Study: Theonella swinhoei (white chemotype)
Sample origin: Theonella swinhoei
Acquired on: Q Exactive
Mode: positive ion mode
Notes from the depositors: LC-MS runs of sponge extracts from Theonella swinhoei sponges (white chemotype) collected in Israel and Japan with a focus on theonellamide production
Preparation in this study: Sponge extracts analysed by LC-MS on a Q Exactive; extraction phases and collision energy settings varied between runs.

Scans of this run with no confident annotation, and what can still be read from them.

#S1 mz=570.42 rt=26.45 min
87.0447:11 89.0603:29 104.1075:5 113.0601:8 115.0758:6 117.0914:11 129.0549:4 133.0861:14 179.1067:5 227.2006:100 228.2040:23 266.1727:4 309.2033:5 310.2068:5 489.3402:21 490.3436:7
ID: Fragments with one fitting formula: 133.0861 C6H13O3+, 117.0914 C6H13O2+, 115.0758 C6H11O2+, 113.0601 C6H9O2+, 89.0603 C4H9O2+, 87.0447 C4H7O2+. Possible markers: 89.0603 (polyethylene glycol unit). No formula scored well. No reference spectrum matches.

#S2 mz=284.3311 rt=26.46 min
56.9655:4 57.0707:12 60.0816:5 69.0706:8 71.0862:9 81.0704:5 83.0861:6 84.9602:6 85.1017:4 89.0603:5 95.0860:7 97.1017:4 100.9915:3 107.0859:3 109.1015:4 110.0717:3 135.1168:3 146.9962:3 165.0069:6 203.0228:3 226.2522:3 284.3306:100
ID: Fragments with one fitting formula: 85.1017 C6H13+, 83.0861 C6H11+, 81.0704 C6H9+, 71.0862 C5H11+, 69.0706 C5H9+, 60.0816 C3H10N+, 57.0707 C4H9+. No formula scored well. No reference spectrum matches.

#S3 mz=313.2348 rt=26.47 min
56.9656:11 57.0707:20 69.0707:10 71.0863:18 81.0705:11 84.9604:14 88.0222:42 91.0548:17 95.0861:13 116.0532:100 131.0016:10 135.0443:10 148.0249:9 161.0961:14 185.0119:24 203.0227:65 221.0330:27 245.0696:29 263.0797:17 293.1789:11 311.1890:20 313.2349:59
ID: Fragments with one fitting formula: 95.0861 C7H11+, 91.0548 C7H7+, 81.0705 C6H9+, 71.0863 C5H11+, 69.0707 C5H9+, 57.0707 C4H9+. Possible markers: 91.0548 (benzyl or tropylium). No formula scored well. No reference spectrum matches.

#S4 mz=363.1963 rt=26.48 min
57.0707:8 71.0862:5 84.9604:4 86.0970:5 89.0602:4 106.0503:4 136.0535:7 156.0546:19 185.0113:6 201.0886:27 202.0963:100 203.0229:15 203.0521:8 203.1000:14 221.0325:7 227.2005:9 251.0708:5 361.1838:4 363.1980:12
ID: Fragments with one fitting formula: 71.0862 C5H11+, 57.0707 C4H9+. No formula scored well. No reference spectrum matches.

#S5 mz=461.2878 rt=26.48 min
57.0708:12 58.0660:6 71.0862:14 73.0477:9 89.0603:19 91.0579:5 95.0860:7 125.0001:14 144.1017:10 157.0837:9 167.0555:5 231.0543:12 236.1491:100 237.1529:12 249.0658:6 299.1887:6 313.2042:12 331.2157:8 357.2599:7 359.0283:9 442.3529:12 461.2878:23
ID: Fragments with one fitting formula: 95.0860 C7H11+, 89.0603 C4H9O2+, 71.0862 C5H11+. Possible markers: 89.0603 (polyethylene glycol unit). No formula scored well. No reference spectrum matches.

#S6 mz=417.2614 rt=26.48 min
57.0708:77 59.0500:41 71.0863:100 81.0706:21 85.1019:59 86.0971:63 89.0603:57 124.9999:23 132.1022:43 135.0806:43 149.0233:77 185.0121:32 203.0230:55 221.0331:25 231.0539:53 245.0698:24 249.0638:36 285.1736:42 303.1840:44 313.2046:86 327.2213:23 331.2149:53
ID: Fragments with one fitting formula: 132.1022 C6H14NO2+, 89.0603 C4H9O2+, 86.0971 C5H12N+, 85.1019 C6H13+, 81.0706 C6H9+, 71.0863 C5H11+, 59.0500 C3H7O+. Possible markers: 89.0603 (polyethylene glycol unit), 86.0971 (leucine or isoleucine immonium). No formula scored well. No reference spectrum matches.

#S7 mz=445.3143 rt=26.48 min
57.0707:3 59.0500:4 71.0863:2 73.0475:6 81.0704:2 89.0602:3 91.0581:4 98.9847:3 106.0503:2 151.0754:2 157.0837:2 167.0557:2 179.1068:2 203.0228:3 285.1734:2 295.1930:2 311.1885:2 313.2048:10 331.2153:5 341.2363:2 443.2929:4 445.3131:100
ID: Fragments with one fitting formula: 106.0503 C3H8NO3+, 89.0602 C4H9O2+, 81.0704 C6H9+, 71.0863 C5H11+, 59.0500 C3H7O+, 57.0707 C4H9+. Possible markers: 89.0602 (polyethylene glycol unit). No formula scored well. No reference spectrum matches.

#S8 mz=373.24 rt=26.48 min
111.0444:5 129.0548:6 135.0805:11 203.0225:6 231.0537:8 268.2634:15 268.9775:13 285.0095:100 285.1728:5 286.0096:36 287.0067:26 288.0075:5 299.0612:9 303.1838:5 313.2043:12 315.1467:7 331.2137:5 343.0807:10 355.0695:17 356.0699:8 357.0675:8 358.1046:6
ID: Fragments with one fitting formula: 129.0548 C6H9O3+, 111.0444 C6H7O2+. No formula scored well. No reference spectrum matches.

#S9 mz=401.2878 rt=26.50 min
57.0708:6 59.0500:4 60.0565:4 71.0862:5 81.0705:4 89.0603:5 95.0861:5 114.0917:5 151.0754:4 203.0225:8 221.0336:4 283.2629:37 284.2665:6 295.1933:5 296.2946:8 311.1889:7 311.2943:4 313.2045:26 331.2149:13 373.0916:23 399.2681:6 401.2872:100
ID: Fragments with one fitting formula: 114.0917 C6H12NO+, 95.0861 C7H11+, 89.0603 C4H9O2+, 81.0705 C6H9+, 71.0862 C5H11+. No formula scored well. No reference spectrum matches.

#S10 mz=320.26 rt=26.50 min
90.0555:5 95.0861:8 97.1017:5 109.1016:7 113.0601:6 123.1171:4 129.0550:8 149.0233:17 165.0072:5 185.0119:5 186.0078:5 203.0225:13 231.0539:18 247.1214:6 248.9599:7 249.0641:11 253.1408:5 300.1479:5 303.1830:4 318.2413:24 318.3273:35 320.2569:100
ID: Fragments with one fitting formula: 123.1171 C9H15+, 113.0601 C6H9O2+, 109.1016 C8H13+, 97.1017 C7H13+, 95.0861 C7H11+, 90.0555 C3H8NO2+. No formula scored well. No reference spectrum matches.

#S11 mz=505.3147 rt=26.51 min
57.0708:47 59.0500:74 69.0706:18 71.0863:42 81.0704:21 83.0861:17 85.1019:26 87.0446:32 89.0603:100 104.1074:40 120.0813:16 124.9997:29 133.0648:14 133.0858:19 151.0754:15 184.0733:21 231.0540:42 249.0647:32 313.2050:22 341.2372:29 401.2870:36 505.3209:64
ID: Fragments with one fitting formula: 120.0813 C8H10N+, 104.1074 C5H14NO+, 89.0603 C4H9O2+, 87.0446 C4H7O2+, 85.1019 C6H13+, 83.0861 C6H11+, 81.0704 C6H9+, 71.0863 C5H11+, 69.0706 C5H9+, 59.0500 C3H7O+. Possible markers: 120.0813 (phenylalanine immonium), 104.1074 (choline), 89.0603 (polyethylene glycol unit). No formula scored well. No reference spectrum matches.

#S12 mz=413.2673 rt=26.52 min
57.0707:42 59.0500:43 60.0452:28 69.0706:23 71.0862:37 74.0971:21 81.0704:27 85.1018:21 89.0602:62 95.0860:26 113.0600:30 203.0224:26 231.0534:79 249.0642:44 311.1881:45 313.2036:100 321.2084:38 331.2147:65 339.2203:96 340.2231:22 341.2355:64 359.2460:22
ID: Fragments with one fitting formula: 113.0600 C6H9O2+, 95.0860 C7H11+, 89.0602 C4H9O2+, 85.1018 C6H13+, 81.0704 C6H9+, 74.0971 C4H12N+, 71.0862 C5H11+, 69.0706 C5H9+, 60.0452 C2H6NO+, 59.0500 C3H7O+, 57.0707 C4H9+. Possible markers: 89.0602 (polyethylene glycol unit). No formula scored well. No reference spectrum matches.

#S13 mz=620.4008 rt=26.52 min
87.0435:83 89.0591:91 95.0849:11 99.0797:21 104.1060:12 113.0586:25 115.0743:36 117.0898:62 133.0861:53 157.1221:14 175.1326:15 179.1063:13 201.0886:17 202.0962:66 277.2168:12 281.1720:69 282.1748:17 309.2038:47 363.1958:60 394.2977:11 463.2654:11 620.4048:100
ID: Fragments with one fitting formula: 133.0861 C6H13O3+. Possible markers: 133.0861 (polyethylene glycol unit). No formula scored well. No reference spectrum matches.

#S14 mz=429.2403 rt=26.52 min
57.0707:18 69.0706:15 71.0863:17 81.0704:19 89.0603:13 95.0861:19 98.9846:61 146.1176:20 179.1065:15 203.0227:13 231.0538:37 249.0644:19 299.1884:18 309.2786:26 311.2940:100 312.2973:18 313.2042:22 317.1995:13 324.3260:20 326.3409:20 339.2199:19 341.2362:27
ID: Fragments with one fitting formula: 95.0861 C7H11+, 89.0603 C4H9O2+, 81.0704 C6H9+, 71.0863 C5H11+, 69.0706 C5H9+, 57.0707 C4H9+. No formula scored well. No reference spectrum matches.

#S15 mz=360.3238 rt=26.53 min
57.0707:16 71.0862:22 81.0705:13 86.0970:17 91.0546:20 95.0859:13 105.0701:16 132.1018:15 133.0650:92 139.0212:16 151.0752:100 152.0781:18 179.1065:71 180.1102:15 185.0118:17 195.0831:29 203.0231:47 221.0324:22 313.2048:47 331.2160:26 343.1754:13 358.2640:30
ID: Fragments with one fitting formula: 105.0701 C8H9+, 95.0859 C7H11+, 91.0546 C7H7+, 86.0970 C5H12N+, 81.0705 C6H9+, 71.0862 C5H11+, 57.0707 C4H9+. Possible markers: 91.0546 (benzyl or tropylium), 86.0970 (leucine or isoleucine immonium). No formula scored well. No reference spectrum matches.

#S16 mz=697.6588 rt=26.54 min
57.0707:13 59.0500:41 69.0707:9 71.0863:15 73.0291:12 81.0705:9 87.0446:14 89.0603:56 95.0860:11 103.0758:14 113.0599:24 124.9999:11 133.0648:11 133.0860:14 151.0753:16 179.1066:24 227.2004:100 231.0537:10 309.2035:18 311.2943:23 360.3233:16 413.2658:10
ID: Fragments with one fitting formula: 113.0599 C6H9O2+, 103.0758 C5H11O2+, 95.0860 C7H11+, 89.0603 C4H9O2+, 87.0446 C4H7O2+, 81.0705 C6H9+, 73.0291 C3H5O2+, 71.0863 C5H11+, 69.0707 C5H9+, 59.0500 C3H7O+, 57.0707 C4H9+. Possible markers: 89.0603 (polyethylene glycol unit). No formula scored well. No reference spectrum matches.

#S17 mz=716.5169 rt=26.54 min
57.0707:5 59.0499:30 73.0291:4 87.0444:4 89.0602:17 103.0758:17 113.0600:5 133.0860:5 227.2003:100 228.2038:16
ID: Fragments with one fitting formula: 113.0600 C6H9O2+, 103.0758 C5H11O2+, 89.0602 C4H9O2+, 59.0499 C3H7O+, 57.0707 C4H9+. Possible markers: 89.0602 (polyethylene glycol unit). No formula scored well. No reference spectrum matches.

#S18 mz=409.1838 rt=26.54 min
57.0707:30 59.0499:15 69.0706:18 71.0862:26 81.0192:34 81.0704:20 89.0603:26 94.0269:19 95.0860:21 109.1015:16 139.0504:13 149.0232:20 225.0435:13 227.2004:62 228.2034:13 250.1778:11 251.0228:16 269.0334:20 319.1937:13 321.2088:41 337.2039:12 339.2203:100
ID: Fragments with one fitting formula: 139.0504 C6H7N2O2+, 109.1015 C8H13+, 95.0860 C7H11+, 89.0603 C4H9O2+, 81.0704 C6H9+, 71.0862 C5H11+, 69.0706 C5H9+, 59.0499 C3H7O+, 57.0707 C4H9+. Possible markers: 89.0603 (polyethylene glycol unit). No formula scored well. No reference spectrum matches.

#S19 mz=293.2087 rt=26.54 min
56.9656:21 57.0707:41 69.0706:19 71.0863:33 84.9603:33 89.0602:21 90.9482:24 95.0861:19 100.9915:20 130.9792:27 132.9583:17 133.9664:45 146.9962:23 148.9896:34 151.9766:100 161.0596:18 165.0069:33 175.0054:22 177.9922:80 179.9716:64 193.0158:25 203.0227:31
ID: Fragments with one fitting formula: 95.0861 C7H11+, 89.0602 C4H9O2+, 71.0863 C5H11+, 69.0706 C5H9+, 57.0707 C4H9+. Possible markers: 89.0602 (polyethylene glycol unit). No formula scored well. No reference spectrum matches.

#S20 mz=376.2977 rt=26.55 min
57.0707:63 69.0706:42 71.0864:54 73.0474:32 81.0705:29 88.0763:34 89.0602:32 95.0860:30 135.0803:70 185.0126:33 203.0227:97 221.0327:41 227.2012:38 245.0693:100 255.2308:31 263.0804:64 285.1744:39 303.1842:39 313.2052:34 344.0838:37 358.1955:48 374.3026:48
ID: Fragments with one fitting formula: 95.0860 C7H11+, 89.0602 C4H9O2+, 88.0763 C4H10NO+, 81.0705 C6H9+, 71.0864 C5H11+, 69.0706 C5H9+, 57.0707 C4H9+. Possible markers: 89.0602 (polyethylene glycol unit). No formula scored well. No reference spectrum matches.

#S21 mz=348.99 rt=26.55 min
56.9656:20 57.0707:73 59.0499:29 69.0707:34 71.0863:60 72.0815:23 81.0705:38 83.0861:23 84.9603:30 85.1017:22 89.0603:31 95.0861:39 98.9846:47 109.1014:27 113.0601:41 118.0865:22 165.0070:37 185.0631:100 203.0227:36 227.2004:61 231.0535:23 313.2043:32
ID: Fragments with one fitting formula: 118.0865 C5H12NO2+, 113.0601 C6H9O2+, 109.1014 C8H13+, 95.0861 C7H11+, 89.0603 C4H9O2+, 85.1017 C6H13+, 83.0861 C6H11+, 81.0705 C6H9+, 72.0815 C4H10N+, 71.0863 C5H11+, 69.0707 C5H9+, 59.0499 C3H7O+, 57.0707 C4H9+. Possible markers: 89.0603 (polyethylene glycol unit). No formula scored well. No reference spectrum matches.

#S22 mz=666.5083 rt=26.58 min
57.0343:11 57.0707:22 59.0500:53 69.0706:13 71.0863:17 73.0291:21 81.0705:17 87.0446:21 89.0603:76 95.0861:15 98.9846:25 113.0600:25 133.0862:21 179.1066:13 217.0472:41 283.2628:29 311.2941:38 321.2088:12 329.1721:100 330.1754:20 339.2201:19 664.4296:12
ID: Fragments with one fitting formula: 133.0862 C6H13O3+, 113.0600 C6H9O2+, 95.0861 C7H11+, 89.0603 C4H9O2+, 87.0446 C4H7O2+, 81.0705 C6H9+, 73.0291 C3H5O2+, 71.0863 C5H11+, 69.0706 C5H9+, 59.0500 C3H7O+, 57.0707 C4H9+, 57.0343 C3H5O+. Possible markers: 133.0862 (polyethylene glycol unit), 89.0603 (polyethylene glycol unit). No formula scored well. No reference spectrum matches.
